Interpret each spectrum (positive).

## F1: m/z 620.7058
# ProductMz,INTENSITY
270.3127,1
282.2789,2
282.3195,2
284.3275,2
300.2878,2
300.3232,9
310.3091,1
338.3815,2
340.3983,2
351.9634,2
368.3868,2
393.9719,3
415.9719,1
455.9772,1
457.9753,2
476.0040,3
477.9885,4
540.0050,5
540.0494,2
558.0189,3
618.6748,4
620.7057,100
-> Reads as inorganic or metal-containing ion. This scan alone may not settle the call. Estimated probability 0.77. RT 642 s.

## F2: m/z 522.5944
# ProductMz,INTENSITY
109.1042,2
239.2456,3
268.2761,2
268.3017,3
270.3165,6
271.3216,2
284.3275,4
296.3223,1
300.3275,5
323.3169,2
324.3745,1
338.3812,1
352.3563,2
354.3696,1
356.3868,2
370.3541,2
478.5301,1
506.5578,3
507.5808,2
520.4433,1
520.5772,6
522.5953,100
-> Ion formula probably C36H76N+. This scan alone may not settle the call. RT 644 s.

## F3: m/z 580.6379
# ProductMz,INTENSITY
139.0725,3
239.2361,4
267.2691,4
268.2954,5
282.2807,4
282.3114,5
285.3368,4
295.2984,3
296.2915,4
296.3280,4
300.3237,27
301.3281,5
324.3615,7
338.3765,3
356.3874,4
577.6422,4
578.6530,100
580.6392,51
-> Composition C39H82NO+; not identified further. This scan alone may not settle the call. RT 645 s.

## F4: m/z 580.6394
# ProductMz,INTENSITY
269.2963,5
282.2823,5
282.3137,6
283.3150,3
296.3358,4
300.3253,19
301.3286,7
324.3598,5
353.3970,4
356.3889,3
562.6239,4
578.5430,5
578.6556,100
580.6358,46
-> Composition C39H82NO+; not identified further. This scan alone may not settle the call. RT 648 s.

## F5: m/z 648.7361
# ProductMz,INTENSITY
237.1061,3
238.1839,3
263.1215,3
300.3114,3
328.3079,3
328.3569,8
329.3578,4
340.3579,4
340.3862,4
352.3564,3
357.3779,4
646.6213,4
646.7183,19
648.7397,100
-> Ion formula probably C45H94N+. This scan alone may not settle the call. RT 652 s.

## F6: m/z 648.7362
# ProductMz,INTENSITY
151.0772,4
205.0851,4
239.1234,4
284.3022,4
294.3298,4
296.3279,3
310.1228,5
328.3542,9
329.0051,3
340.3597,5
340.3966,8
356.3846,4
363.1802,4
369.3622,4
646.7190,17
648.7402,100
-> Ion formula probably C45H94N+. This scan alone may not settle the call. RT 653 s.

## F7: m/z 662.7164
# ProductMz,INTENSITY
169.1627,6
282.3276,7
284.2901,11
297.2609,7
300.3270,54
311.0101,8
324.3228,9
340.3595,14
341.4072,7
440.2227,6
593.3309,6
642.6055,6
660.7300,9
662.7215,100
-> Formula candidates: C45H92NO+ (34% of fragment height). RT 655 s.

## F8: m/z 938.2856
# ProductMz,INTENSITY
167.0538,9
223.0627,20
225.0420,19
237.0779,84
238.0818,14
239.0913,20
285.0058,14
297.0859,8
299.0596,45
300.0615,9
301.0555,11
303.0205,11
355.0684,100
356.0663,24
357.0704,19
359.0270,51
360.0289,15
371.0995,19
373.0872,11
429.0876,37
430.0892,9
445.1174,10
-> Reads as siloxane background ion. Estimated probability 0.95. RT 656 s.

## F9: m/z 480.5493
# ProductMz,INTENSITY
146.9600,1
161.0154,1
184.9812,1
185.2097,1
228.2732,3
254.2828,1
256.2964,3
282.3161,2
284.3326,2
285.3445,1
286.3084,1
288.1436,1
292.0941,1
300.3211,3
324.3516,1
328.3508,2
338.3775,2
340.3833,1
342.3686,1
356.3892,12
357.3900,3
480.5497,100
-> Ion formula probably C33H70N+. This scan alone may not settle the call. RT 665 s.

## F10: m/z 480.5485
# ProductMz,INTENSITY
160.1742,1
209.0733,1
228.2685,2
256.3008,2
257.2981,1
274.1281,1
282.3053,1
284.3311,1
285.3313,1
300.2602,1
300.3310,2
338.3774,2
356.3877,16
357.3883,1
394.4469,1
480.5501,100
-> Ion formula probably C33H70N+. This scan alone may not settle the call. RT 668 s.

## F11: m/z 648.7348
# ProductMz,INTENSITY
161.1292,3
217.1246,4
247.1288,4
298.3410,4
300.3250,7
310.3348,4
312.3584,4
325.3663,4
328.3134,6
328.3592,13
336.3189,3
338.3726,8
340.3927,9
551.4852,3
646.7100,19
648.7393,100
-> Ion formula probably C45H94N+. This scan alone may not settle the call. RT 670 s.

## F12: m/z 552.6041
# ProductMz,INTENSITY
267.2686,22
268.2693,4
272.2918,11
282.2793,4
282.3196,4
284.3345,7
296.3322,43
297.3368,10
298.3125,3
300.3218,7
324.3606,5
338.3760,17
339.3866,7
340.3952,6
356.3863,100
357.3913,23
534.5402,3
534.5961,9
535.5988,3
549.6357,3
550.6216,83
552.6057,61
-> Ion formula probably C37H78NO+. RT 672 s.

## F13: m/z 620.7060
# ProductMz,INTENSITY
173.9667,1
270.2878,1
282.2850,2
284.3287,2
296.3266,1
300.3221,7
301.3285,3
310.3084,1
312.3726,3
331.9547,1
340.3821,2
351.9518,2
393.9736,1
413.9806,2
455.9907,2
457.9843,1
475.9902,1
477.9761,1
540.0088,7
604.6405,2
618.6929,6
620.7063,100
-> Reads as inorganic or metal-containing ion. This scan alone may not settle the call. Estimated probability 0.73. RT 674 s.

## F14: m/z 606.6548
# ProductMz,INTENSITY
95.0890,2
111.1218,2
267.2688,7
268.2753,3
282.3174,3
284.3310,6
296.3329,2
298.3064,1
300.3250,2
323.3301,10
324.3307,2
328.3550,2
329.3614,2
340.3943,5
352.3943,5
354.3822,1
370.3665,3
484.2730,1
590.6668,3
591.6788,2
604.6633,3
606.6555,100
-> Formula candidates: C41H84NO+ (55% of fragment height). RT 675 s.

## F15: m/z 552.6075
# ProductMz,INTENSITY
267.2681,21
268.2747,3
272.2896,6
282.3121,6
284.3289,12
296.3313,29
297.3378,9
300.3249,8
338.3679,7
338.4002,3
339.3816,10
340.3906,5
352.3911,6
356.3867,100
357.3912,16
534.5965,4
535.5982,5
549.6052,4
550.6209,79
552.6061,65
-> Ion formula probably C37H78NO+. RT 676 s.

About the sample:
MS platform: maXis
Study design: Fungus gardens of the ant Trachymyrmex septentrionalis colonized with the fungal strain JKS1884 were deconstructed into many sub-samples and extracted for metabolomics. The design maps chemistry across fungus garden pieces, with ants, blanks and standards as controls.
Sample: method: C18 reverse phase, ESI positive, maXis Q-TOF; run type: blank
Title: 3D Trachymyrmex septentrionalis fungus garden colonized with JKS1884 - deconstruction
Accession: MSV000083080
